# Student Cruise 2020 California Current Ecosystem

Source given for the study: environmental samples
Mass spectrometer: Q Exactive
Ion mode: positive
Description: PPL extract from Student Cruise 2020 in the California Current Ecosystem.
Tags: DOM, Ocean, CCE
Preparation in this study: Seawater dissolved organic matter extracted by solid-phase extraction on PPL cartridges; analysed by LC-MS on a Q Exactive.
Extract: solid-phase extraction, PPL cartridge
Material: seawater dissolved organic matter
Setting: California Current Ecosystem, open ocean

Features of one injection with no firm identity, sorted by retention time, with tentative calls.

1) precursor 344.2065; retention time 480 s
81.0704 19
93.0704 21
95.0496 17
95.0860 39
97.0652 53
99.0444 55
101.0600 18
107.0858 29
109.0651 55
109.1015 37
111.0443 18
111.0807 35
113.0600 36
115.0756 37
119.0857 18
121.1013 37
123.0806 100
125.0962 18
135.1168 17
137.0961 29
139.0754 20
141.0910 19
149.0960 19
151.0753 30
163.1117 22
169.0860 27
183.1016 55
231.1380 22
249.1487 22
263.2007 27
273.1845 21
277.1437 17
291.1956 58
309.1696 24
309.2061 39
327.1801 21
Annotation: C17H30NO6+; most likely C17H26O6 as [M+NH4]+. No structure assigned. (p = 0.86).
Fragment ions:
  m/z 327.1801 C17H27O6+
  m/z 309.1696 C17H25O5+
  m/z 277.1437 C16H21O4+
  m/z 249.1487 C15H21O3+
  m/z 231.1380 C15H19O2+
  m/z 183.1016 C10H15O3+
  m/z 169.0860 C9H13O3+
  m/z 163.1117 C11H15O+
  m/z 151.0753 C9H11O2+
  m/z 149.0960 C10H13O+
  m/z 141.0910 C8H13O2+
  m/z 139.0754 C8H11O2+
  m/z 119.0857 C9H11+
  m/z 115.0756 C6H11O2+
  m/z 113.0600 C6H9O2+
  m/z 111.0807 C7H11O+
  m/z 111.0443 C6H7O2+
  m/z 109.1015 C8H13+
  m/z 109.0651 C7H9O+
  m/z 107.0858 C8H11+
  m/z 101.0600 C5H9O2+
  m/z 99.0444 C5H7O2+
  m/z 97.0652 C6H9O+
  m/z 95.0860 C7H11+
  m/z 95.0496 C6H7O+
  m/z 93.0704 C7H9+
  m/z 81.0704 C6H9+

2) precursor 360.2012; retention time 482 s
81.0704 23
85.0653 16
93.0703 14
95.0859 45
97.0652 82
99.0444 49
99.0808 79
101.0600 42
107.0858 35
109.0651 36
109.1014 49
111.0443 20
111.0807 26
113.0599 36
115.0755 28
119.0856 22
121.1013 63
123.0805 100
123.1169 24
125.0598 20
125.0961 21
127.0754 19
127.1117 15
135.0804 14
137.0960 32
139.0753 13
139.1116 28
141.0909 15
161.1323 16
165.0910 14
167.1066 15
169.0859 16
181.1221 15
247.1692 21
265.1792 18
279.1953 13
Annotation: C17H30NO7+; most likely C17H26O7 as [M+NH4]+. No structure assigned. (p = 0.76).
Fragment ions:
  m/z 265.1792 C16H25O3+
  m/z 247.1692 C16H23O2+
  m/z 181.1221 C11H17O2+
  m/z 169.0859 C9H13O3+
  m/z 167.1066 C10H15O2+
  m/z 165.0910 C10H13O2+
  m/z 161.1323 C12H17+
  m/z 141.0909 C8H13O2+
  m/z 139.1116 C9H15O+
  m/z 139.0753 C8H11O2+
  m/z 135.0804 C9H11O+
  m/z 127.1117 C8H15O+
  m/z 127.0754 C7H11O2+
  m/z 125.0598 C7H9O2+
  m/z 119.0856 C9H11+
  m/z 115.0755 C6H11O2+
  m/z 113.0599 C6H9O2+
  m/z 111.0807 C7H11O+
  m/z 111.0443 C6H7O2+
  m/z 109.1014 C8H13+
  m/z 109.0651 C7H9O+
  m/z 107.0858 C8H11+
  m/z 101.0600 C5H9O2+
  m/z 99.0808 C6H11O+
  m/z 99.0444 C5H7O2+
  m/z 97.0652 C6H9O+
  m/z 95.0859 C7H11+
  m/z 93.0703 C7H9+
  m/z 85.0653 C5H9O+
  m/z 81.0704 C6H9+

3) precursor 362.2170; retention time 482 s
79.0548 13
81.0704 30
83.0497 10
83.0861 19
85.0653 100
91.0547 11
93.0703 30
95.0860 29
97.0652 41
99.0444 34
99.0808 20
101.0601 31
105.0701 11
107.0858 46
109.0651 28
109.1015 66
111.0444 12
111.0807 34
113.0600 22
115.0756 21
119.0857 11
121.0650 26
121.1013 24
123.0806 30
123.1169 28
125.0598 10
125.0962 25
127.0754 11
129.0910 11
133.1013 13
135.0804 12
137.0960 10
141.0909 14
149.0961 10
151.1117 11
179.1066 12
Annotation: C17H32NO7+; most likely C17H28O7 as [M+NH4]+. No structure assigned. (p = 0.86).
Fragment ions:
  m/z 179.1066 C11H15O2+
  m/z 151.1117 C10H15O+
  m/z 149.0961 C10H13O+
  m/z 141.0909 C8H13O2+
  m/z 135.0804 C9H11O+
  m/z 129.0910 C7H13O2+
  m/z 127.0754 C7H11O2+
  m/z 125.0598 C7H9O2+
  m/z 121.0650 C8H9O+
  m/z 119.0857 C9H11+
  m/z 115.0756 C6H11O2+
  m/z 113.0600 C6H9O2+
  m/z 111.0807 C7H11O+
  m/z 111.0444 C6H7O2+
  m/z 109.1015 C8H13+
  m/z 109.0651 C7H9O+
  m/z 107.0858 C8H11+
  m/z 105.0701 C8H9+
  m/z 101.0601 C5H9O2+
  m/z 99.0808 C6H11O+
  m/z 99.0444 C5H7O2+
  m/z 97.0652 C6H9O+
  m/z 95.0860 C7H11+
  m/z 93.0703 C7H9+
  m/z 91.0547 C7H7+
  m/z 85.0653 C5H9O+
  m/z 83.0861 C6H11+
  m/z 83.0497 C5H7O+
  m/z 81.0704 C6H9+
  m/z 79.0548 C6H7+

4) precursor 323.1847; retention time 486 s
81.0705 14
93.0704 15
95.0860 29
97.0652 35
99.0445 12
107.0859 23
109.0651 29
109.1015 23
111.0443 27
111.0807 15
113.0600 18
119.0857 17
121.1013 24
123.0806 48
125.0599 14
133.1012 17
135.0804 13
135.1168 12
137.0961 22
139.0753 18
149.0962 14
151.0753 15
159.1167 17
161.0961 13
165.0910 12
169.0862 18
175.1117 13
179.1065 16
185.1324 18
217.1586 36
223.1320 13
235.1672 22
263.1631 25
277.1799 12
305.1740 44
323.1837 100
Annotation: The ion is C18H27O5+. This scan alone may not settle the call. (p = 0.94).
Fragment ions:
  m/z 323.1837 precursor
  m/z 305.1740 C18H25O4+
  m/z 277.1799 C17H25O3+
  m/z 223.1320 C13H19O3+
  m/z 217.1586 C15H21O+
  m/z 185.1324 C14H17+
  m/z 179.1065 C11H15O2+
  m/z 175.1117 C12H15O+
  m/z 169.0862 C9H13O3+
  m/z 165.0910 C10H13O2+
  m/z 161.0961 C11H13O+
  m/z 159.1167 C12H15+
  m/z 151.0753 C9H11O2+
  m/z 149.0962 C10H13O+
  m/z 139.0753 C8H11O2+
  m/z 135.0804 C9H11O+
  m/z 125.0599 C7H9O2+
  m/z 119.0857 C9H11+
  m/z 113.0600 C6H9O2+
  m/z 111.0807 C7H11O+
  m/z 111.0443 C6H7O2+
  m/z 109.1015 C8H13+
  m/z 109.0651 C7H9O+
  m/z 107.0859 C8H11+
  m/z 99.0445 C5H7O2+
  m/z 97.0652 C6H9O+
  m/z 95.0860 C7H11+
  m/z 93.0704 C7H9+
  m/z 81.0705 C6H9+

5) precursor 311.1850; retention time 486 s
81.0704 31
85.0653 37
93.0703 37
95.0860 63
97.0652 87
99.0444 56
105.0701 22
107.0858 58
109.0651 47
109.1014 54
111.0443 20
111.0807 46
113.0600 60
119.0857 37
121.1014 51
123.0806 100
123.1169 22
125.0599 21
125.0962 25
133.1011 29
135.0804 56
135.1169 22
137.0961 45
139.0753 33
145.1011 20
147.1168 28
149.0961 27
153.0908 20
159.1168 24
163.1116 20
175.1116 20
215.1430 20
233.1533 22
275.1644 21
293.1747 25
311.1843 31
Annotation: The ion is C17H27O5+. This scan alone may not settle the call. (p = 0.97).
Fragment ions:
  m/z 311.1843 precursor
  m/z 293.1747 C17H25O4+
  m/z 275.1644 C17H23O3+
  m/z 233.1533 C15H21O2+
  m/z 215.1430 C15H19O+
  m/z 175.1116 C12H15O+
  m/z 163.1116 C11H15O+
  m/z 159.1168 C12H15+
  m/z 153.0908 C9H13O2+
  m/z 149.0961 C10H13O+
  m/z 147.1168 C11H15+
  m/z 145.1011 C11H13+
  m/z 139.0753 C8H11O2+
  m/z 135.0804 C9H11O+
  m/z 125.0599 C7H9O2+
  m/z 119.0857 C9H11+
  m/z 113.0600 C6H9O2+
  m/z 111.0807 C7H11O+
  m/z 111.0443 C6H7O2+
  m/z 109.1014 C8H13+
  m/z 109.0651 C7H9O+
  m/z 107.0858 C8H11+
  m/z 105.0701 C8H9+
  m/z 99.0444 C5H7O2+
  m/z 97.0652 C6H9O+
  m/z 95.0860 C7H11+
  m/z 93.0703 C7H9+
  m/z 85.0653 C5H9O+
  m/z 81.0704 C6H9+

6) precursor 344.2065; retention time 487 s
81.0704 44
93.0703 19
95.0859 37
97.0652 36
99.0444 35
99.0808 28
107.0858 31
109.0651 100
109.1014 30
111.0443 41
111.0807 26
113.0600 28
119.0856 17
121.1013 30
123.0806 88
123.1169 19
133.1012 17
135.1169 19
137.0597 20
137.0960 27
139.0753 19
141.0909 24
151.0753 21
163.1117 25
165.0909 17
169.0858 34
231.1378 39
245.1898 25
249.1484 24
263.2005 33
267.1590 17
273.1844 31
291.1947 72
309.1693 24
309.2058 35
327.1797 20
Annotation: C17H30NO6+; most likely C17H26O6 as [M+NH4]+. No structure assigned. (p = 0.86).
Fragment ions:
  m/z 327.1797 C17H27O6+
  m/z 309.1693 C17H25O5+
  m/z 267.1590 C15H23O4+
  m/z 249.1484 C15H21O3+
  m/z 231.1378 C15H19O2+
  m/z 169.0858 C9H13O3+
  m/z 165.0909 C10H13O2+
  m/z 163.1117 C11H15O+
  m/z 151.0753 C9H11O2+
  m/z 141.0909 C8H13O2+
  m/z 139.0753 C8H11O2+
  m/z 137.0597 C8H9O2+
  m/z 119.0856 C9H11+
  m/z 113.0600 C6H9O2+
  m/z 111.0807 C7H11O+
  m/z 111.0443 C6H7O2+
  m/z 109.1014 C8H13+
  m/z 109.0651 C7H9O+
  m/z 107.0858 C8H11+
  m/z 99.0808 C6H11O+
  m/z 99.0444 C5H7O2+
  m/z 97.0652 C6H9O+
  m/z 95.0859 C7H11+
  m/z 93.0703 C7H9+
  m/z 81.0704 C6H9+

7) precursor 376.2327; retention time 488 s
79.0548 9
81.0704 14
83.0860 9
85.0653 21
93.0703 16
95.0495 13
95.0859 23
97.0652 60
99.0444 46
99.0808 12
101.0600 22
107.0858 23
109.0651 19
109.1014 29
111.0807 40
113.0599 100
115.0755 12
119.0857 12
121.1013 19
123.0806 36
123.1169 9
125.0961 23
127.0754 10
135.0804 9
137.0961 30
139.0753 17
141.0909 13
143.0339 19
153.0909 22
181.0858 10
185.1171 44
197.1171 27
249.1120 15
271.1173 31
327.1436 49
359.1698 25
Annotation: C18H34NO7+; most likely C18H30O7 as [M+NH4]+. No structure assigned. (p = 0.90).
Fragment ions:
  m/z 197.1171 C11H17O3+
  m/z 185.1171 C10H17O3+
  m/z 181.0858 C10H13O3+
  m/z 153.0909 C9H13O2+
  m/z 143.0339 C6H7O4+
  m/z 141.0909 C8H13O2+
  m/z 139.0753 C8H11O2+
  m/z 135.0804 C9H11O+
  m/z 127.0754 C7H11O2+
  m/z 119.0857 C9H11+
  m/z 115.0755 C6H11O2+
  m/z 113.0599 C6H9O2+
  m/z 111.0807 C7H11O+
  m/z 109.1014 C8H13+
  m/z 109.0651 C7H9O+
  m/z 107.0858 C8H11+
  m/z 101.0600 C5H9O2+
  m/z 99.0808 C6H11O+
  m/z 99.0444 C5H7O2+
  m/z 97.0652 C6H9O+
  m/z 95.0859 C7H11+
  m/z 95.0495 C6H7O+
  m/z 93.0703 C7H9+
  m/z 85.0653 C5H9O+
  m/z 83.0860 C6H11+
  m/z 81.0704 C6H9+
  m/z 79.0548 C6H7+

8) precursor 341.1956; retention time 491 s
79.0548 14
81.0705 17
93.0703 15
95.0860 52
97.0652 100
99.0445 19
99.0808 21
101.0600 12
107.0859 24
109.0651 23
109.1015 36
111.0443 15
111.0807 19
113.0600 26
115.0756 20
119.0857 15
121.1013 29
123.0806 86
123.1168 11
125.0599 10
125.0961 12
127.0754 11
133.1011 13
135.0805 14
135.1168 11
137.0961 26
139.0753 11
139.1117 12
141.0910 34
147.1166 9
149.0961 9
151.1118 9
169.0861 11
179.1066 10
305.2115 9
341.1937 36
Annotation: Ion formula probably C18H29O6+. (p = 0.80).
Fragment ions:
  m/z 341.1937 precursor
  m/z 179.1066 C11H15O2+
  m/z 169.0861 C9H13O3+
  m/z 151.1118 C10H15O+
  m/z 149.0961 C10H13O+
  m/z 147.1166 C11H15+
  m/z 141.0910 C8H13O2+
  m/z 139.1117 C9H15O+
  m/z 139.0753 C8H11O2+
  m/z 135.0805 C9H11O+
  m/z 127.0754 C7H11O2+
  m/z 125.0599 C7H9O2+
  m/z 119.0857 C9H11+
  m/z 115.0756 C6H11O2+
  m/z 113.0600 C6H9O2+
  m/z 111.0807 C7H11O+
  m/z 111.0443 C6H7O2+
  m/z 109.1015 C8H13+
  m/z 109.0651 C7H9O+
  m/z 107.0859 C8H11+
  m/z 101.0600 C5H9O2+
  m/z 99.0808 C6H11O+
  m/z 99.0445 C5H7O2+
  m/z 97.0652 C6H9O+
  m/z 95.0860 C7H11+
  m/z 93.0703 C7H9+
  m/z 81.0705 C6H9+
  m/z 79.0548 C6H7+

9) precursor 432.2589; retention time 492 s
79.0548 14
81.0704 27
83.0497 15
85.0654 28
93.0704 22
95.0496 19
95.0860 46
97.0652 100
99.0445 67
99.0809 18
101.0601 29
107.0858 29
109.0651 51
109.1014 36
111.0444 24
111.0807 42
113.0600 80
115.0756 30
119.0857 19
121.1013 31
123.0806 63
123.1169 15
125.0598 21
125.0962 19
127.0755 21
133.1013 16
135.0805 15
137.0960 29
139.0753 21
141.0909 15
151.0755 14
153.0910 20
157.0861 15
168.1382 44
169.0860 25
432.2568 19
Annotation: Ion formula probably C21H38NO8+. (p = 0.80).
Fragment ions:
  m/z 432.2568 precursor
  m/z 169.0860 C9H13O3+
  m/z 168.1382 C10H18NO+
  m/z 157.0861 C8H13O3+
  m/z 153.0910 C9H13O2+
  m/z 151.0755 C9H11O2+
  m/z 141.0909 C8H13O2+
  m/z 139.0753 C8H11O2+
  m/z 135.0805 C9H11O+
  m/z 127.0755 C7H11O2+
  m/z 125.0598 C7H9O2+
  m/z 119.0857 C9H11+
  m/z 115.0756 C6H11O2+
  m/z 113.0600 C6H9O2+
  m/z 111.0807 C7H11O+
  m/z 111.0444 C6H7O2+
  m/z 109.1014 C8H13+
  m/z 109.0651 C7H9O+
  m/z 107.0858 C8H11+
  m/z 101.0601 C5H9O2+
  m/z 99.0809 C6H11O+
  m/z 99.0445 C5H7O2+
  m/z 97.0652 C6H9O+
  m/z 95.0860 C7H11+
  m/z 95.0496 C6H7O+
  m/z 93.0704 C7H9+
  m/z 85.0654 C5H9O+
  m/z 83.0497 C5H7O+
  m/z 81.0704 C6H9+
  m/z 79.0548 C6H7+

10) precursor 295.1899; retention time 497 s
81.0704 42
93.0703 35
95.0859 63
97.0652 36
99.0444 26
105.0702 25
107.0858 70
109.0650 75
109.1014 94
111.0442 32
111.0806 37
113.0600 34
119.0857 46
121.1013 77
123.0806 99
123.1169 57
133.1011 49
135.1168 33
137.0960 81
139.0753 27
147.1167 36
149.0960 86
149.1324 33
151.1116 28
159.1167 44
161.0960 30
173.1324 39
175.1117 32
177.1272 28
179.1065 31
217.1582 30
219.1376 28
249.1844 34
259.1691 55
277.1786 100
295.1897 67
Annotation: The ion is C17H27O4+. (p = 0.99).
Fragment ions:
  m/z 295.1897 precursor
  m/z 259.1691 C17H23O2+
  m/z 249.1844 C16H25O2+
  m/z 219.1376 C14H19O2+
  m/z 217.1582 C15H21O+
  m/z 179.1065 C11H15O2+
  m/z 177.1272 C12H17O+
  m/z 175.1117 C12H15O+
  m/z 173.1324 C13H17+
  m/z 161.0960 C11H13O+
  m/z 159.1167 C12H15+
  m/z 151.1116 C10H15O+
  m/z 149.1324 C11H17+
  m/z 149.0960 C10H13O+
  m/z 147.1167 C11H15+
  m/z 139.0753 C8H11O2+
  m/z 119.0857 C9H11+
  m/z 113.0600 C6H9O2+
  m/z 111.0806 C7H11O+
  m/z 111.0442 C6H7O2+
  m/z 109.1014 C8H13+
  m/z 109.0650 C7H9O+
  m/z 107.0858 C8H11+
  m/z 105.0702 C8H9+
  m/z 99.0444 C5H7O2+
  m/z 97.0652 C6H9O+
  m/z 95.0859 C7H11+
  m/z 93.0703 C7H9+
  m/z 81.0704 C6H9+

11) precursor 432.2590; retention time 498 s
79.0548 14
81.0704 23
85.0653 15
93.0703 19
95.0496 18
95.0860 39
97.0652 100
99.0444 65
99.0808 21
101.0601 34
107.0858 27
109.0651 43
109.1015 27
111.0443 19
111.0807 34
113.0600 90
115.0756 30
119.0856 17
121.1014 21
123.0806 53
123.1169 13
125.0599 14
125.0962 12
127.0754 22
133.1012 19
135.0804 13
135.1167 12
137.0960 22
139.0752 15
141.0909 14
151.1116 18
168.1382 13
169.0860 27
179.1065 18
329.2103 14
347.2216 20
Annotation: C21H38NO8+; most likely C21H34O8 as [M+NH4]+. No structure assigned. (p = 0.78).
Fragment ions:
  m/z 179.1065 C11H15O2+
  m/z 169.0860 C9H13O3+
  m/z 168.1382 C10H18NO+
  m/z 151.1116 C10H15O+
  m/z 141.0909 C8H13O2+
  m/z 139.0752 C8H11O2+
  m/z 135.0804 C9H11O+
  m/z 127.0754 C7H11O2+
  m/z 125.0599 C7H9O2+
  m/z 119.0856 C9H11+
  m/z 115.0756 C6H11O2+
  m/z 113.0600 C6H9O2+
  m/z 111.0807 C7H11O+
  m/z 111.0443 C6H7O2+
  m/z 109.1015 C8H13+
  m/z 109.0651 C7H9O+
  m/z 107.0858 C8H11+
  m/z 101.0601 C5H9O2+
  m/z 99.0808 C6H11O+
  m/z 99.0444 C5H7O2+
  m/z 97.0652 C6H9O+
  m/z 95.0860 C7H11+
  m/z 95.0496 C6H7O+
  m/z 93.0703 C7H9+
  m/z 85.0653 C5H9O+
  m/z 81.0704 C6H9+
  m/z 79.0548 C6H7+

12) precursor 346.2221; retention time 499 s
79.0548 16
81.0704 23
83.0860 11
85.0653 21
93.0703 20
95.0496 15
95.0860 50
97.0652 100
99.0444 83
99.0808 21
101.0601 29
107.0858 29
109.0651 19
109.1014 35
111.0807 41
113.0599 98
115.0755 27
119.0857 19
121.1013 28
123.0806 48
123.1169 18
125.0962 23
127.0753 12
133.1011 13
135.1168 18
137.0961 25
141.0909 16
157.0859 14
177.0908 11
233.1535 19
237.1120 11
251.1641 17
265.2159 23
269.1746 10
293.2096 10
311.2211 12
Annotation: C17H32NO6+; most likely C17H28O6 as [M+NH4]+. No structure assigned. (p = 0.88).
Fragment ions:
  m/z 269.1746 C15H25O4+
  m/z 251.1641 C15H23O3+
  m/z 233.1535 C15H21O2+
  m/z 177.0908 C11H13O2+
  m/z 157.0859 C8H13O3+
  m/z 141.0909 C8H13O2+
  m/z 127.0753 C7H11O2+
  m/z 119.0857 C9H11+
  m/z 115.0755 C6H11O2+
  m/z 113.0599 C6H9O2+
  m/z 111.0807 C7H11O+
  m/z 109.1014 C8H13+
  m/z 109.0651 C7H9O+
  m/z 107.0858 C8H11+
  m/z 101.0601 C5H9O2+
  m/z 99.0808 C6H11O+
  m/z 99.0444 C5H7O2+
  m/z 97.0652 C6H9O+
  m/z 95.0860 C7H11+
  m/z 95.0496 C6H7O+
  m/z 93.0703 C7H9+
  m/z 85.0653 C5H9O+
  m/z 83.0860 C6H11+
  m/z 81.0704 C6H9+
  m/z 79.0548 C6H7+

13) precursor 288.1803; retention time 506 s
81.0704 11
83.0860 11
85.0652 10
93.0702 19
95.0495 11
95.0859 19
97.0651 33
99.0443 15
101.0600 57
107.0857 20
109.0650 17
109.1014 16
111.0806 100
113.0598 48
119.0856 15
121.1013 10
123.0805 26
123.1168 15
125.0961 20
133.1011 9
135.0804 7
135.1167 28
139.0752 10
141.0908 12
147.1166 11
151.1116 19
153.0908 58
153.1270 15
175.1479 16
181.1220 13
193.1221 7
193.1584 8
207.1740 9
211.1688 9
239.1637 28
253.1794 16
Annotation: C14H26NO5+; most likely C14H22O5 as [M+NH4]+. No structure assigned. (p = 0.86).
Fragment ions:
  m/z 211.1688 C13H23O2+
  m/z 193.1584 C13H21O+
  m/z 193.1221 C12H17O2+
  m/z 181.1220 C11H17O2+
  m/z 175.1479 C13H19+
  m/z 153.1270 C10H17O+
  m/z 153.0908 C9H13O2+
  m/z 151.1116 C10H15O+
  m/z 147.1166 C11H15+
  m/z 141.0908 C8H13O2+
  m/z 139.0752 C8H11O2+
  m/z 135.0804 C9H11O+
  m/z 119.0856 C9H11+
  m/z 113.0598 C6H9O2+
  m/z 111.0806 C7H11O+
  m/z 109.1014 C8H13+
  m/z 109.0650 C7H9O+
  m/z 107.0857 C8H11+
  m/z 101.0600 C5H9O2+
  m/z 99.0443 C5H7O2+
  m/z 97.0651 C6H9O+
  m/z 95.0859 C7H11+
  m/z 95.0495 C6H7O+
  m/z 93.0702 C7H9+
  m/z 85.0652 C5H9O+
  m/z 83.0860 C6H11+
  m/z 81.0704 C6H9+

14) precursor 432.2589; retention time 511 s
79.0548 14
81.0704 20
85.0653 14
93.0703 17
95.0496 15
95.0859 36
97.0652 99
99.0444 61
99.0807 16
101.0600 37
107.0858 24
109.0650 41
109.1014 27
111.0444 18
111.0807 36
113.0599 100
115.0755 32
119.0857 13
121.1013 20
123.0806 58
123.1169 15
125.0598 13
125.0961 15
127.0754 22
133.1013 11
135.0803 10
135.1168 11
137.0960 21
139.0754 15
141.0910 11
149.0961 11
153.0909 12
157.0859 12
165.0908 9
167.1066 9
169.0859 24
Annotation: C21H38NO8+; most likely C21H34O8 as [M+NH4]+. No structure assigned. (p = 0.79).
Fragment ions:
  m/z 169.0859 C9H13O3+
  m/z 167.1066 C10H15O2+
  m/z 165.0908 C10H13O2+
  m/z 157.0859 C8H13O3+
  m/z 153.0909 C9H13O2+
  m/z 149.0961 C10H13O+
  m/z 141.0910 C8H13O2+
  m/z 139.0754 C8H11O2+
  m/z 135.0803 C9H11O+
  m/z 127.0754 C7H11O2+
  m/z 125.0598 C7H9O2+
  m/z 119.0857 C9H11+
  m/z 115.0755 C6H11O2+
  m/z 113.0599 C6H9O2+
  m/z 111.0807 C7H11O+
  m/z 111.0444 C6H7O2+
  m/z 109.1014 C8H13+
  m/z 109.0650 C7H9O+
  m/z 107.0858 C8H11+
  m/z 101.0600 C5H9O2+
  m/z 99.0807 C6H11O+
  m/z 99.0444 C5H7O2+
  m/z 97.0652 C6H9O+
  m/z 95.0859 C7H11+
  m/z 95.0496 C6H7O+
  m/z 93.0703 C7H9+
  m/z 85.0653 C5H9O+
  m/z 81.0704 C6H9+
  m/z 79.0548 C6H7+

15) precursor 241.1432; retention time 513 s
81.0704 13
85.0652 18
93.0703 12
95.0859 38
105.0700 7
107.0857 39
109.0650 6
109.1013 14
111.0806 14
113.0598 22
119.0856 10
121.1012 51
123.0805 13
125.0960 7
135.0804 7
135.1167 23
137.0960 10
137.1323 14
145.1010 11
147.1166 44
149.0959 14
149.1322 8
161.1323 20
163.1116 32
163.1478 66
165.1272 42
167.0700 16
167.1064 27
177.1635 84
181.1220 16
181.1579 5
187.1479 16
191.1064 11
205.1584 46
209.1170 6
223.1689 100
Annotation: C13H21O4+; most likely C13H20O4 as [M+H]+. No structure assigned. (p = 0.79).
Fragment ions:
  m/z 209.1170 C12H17O3+
  m/z 191.1064 C12H15O2+
  m/z 181.1220 C11H17O2+
  m/z 167.1064 C10H15O2+
  m/z 167.0700 C9H11O3+
  m/z 165.1272 C11H17O+
  m/z 163.1478 C12H19+
  m/z 163.1116 C11H15O+
  m/z 161.1323 C12H17+
  m/z 149.1322 C11H17+
  m/z 149.0959 C10H13O+
  m/z 147.1166 C11H15+
  m/z 145.1010 C11H13+
  m/z 137.1323 C10H17+
  m/z 135.0804 C9H11O+
  m/z 119.0856 C9H11+
  m/z 113.0598 C6H9O2+
  m/z 111.0806 C7H11O+
  m/z 109.1013 C8H13+
  m/z 109.0650 C7H9O+
  m/z 107.0857 C8H11+
  m/z 105.0700 C8H9+
  m/z 95.0859 C7H11+
  m/z 93.0703 C7H9+
  m/z 85.0652 C5H9O+
  m/z 81.0704 C6H9+

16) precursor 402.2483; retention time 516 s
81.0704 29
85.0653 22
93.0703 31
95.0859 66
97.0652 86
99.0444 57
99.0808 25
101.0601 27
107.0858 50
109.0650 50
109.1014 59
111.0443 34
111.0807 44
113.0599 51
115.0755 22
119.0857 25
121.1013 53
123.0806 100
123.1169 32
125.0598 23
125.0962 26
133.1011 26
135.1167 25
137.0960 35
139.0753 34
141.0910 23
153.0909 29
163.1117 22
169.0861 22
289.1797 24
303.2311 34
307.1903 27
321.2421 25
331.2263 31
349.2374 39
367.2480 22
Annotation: C20H36NO7+; most likely C20H32O7 as [M+NH4]+. No structure assigned. This scan alone may not settle the call. (p = 0.90).
Fragment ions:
  m/z 307.1903 C18H27O4+
  m/z 289.1797 C18H25O3+
  m/z 169.0861 C9H13O3+
  m/z 163.1117 C11H15O+
  m/z 153.0909 C9H13O2+
  m/z 141.0910 C8H13O2+
  m/z 139.0753 C8H11O2+
  m/z 125.0598 C7H9O2+
  m/z 119.0857 C9H11+
  m/z 115.0755 C6H11O2+
  m/z 113.0599 C6H9O2+
  m/z 111.0807 C7H11O+
  m/z 111.0443 C6H7O2+
  m/z 109.1014 C8H13+
  m/z 109.0650 C7H9O+
  m/z 107.0858 C8H11+
  m/z 101.0601 C5H9O2+
  m/z 99.0808 C6H11O+
  m/z 99.0444 C5H7O2+
  m/z 97.0652 C6H9O+
  m/z 95.0859 C7H11+
  m/z 93.0703 C7H9+
  m/z 85.0653 C5H9O+
  m/z 81.0704 C6H9+
